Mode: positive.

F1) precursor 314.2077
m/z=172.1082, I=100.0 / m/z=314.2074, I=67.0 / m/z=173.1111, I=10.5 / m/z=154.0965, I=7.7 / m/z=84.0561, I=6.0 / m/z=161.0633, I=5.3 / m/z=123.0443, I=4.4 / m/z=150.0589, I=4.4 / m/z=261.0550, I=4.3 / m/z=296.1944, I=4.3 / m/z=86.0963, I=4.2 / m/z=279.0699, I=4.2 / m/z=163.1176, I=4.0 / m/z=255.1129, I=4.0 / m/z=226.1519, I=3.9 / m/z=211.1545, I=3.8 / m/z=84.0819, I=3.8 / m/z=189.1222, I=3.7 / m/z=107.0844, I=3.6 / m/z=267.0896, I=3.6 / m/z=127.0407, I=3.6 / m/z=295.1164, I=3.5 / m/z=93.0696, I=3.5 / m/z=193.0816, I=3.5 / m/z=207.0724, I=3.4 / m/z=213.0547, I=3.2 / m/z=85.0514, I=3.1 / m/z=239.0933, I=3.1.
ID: C15H28N3O4+; most likely C15H27N3O4 as [M+H]+. No structure assigned. A better scan would help confirm this. (p = 0.78). Retention time: 3.1 min.
Annotated peaks: m/z 84.0561 C3H6N3+ | m/z 86.0963 C5H12N+ | m/z 123.0443 C7H7O2+ (loss of C8H21N3O2) | m/z 154.0965 C7H12N3O+ (loss of C8H16O3) | m/z 172.1082 C7H14N3O2+ (loss of C8H14O2) | m/z 296.1944 C15H26N3O3+ (loss of H2O) | m/z 314.2074 C15H28N3O4+ precursor
Candidates for C15H27N3O4 [M+H]+, with the chance of each: CC(C)=CCCC(C(=O)O)C1CN(CC(O)CCO)C(=N)N1, p=0.39 | not listed, p=0.61

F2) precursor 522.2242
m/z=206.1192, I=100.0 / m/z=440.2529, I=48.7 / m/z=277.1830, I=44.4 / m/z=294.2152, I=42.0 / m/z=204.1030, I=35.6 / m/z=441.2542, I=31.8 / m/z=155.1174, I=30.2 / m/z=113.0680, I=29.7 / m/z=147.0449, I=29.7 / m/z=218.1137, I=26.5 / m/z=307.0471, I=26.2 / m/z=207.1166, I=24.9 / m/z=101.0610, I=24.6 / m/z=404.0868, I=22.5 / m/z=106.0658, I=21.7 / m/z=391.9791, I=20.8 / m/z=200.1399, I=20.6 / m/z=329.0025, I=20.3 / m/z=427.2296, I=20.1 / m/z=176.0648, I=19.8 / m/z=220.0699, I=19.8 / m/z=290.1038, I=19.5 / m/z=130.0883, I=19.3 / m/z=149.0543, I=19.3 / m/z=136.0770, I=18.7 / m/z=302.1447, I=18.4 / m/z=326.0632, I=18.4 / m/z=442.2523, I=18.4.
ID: Small ions: 106.0658 C7H8N+. Formula: undetermined. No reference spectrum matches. Retention time: 2.3 min.

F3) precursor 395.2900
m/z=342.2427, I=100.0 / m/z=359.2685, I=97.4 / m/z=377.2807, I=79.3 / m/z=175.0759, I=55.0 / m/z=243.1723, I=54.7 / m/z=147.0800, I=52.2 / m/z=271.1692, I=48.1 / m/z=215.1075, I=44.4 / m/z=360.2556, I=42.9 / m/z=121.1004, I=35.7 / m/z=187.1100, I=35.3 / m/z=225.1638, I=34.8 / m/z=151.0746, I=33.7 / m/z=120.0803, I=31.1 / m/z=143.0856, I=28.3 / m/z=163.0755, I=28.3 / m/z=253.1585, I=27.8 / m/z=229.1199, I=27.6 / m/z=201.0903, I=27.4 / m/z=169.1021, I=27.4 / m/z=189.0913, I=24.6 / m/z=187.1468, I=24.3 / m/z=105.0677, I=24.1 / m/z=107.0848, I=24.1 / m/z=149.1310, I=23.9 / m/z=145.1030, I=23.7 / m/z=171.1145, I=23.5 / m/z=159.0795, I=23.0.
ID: C22H39N2O4+; most likely C22H38N2O4 as [M+H]+. No structure assigned. (p = 0.84). Retention time: 3.7 min.
Annotated peaks: m/z 107.0848 C8H11+ | m/z 120.0803 C8H10N+ | m/z 121.1004 C9H13+ | m/z 143.0856 C11H11+ | m/z 147.0800 C10H11O+ | m/z 151.0746 C9H11O2+ | m/z 159.0795 C11H11O+ | m/z 163.0755 C10H11O2+ | m/z 169.1021 C13H13+ | m/z 175.0759 C11H11O2+ | m/z 187.1468 C14H19+ | m/z 189.0913 C12H13O2+ | m/z 201.0903 C13H13O2+ (loss of C9H26N2O2) | m/z 215.1075 C14H15O2+ (loss of C8H24N2O2) | m/z 342.2427 C22H32NO2+ (loss of 2 H2O + NH3) | m/z 359.2685 C22H35N2O2+ (loss of 2 H2O) | m/z 377.2807 C22H37N2O3+ (loss of H2O)

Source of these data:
Organism or sample type: Mus musculus
Acquired on: maXis
Material: feces
Time: day of treatment: d7
Treatment: 6SL in drinking water
Method: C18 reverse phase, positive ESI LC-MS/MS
Treatment stage: Treatment
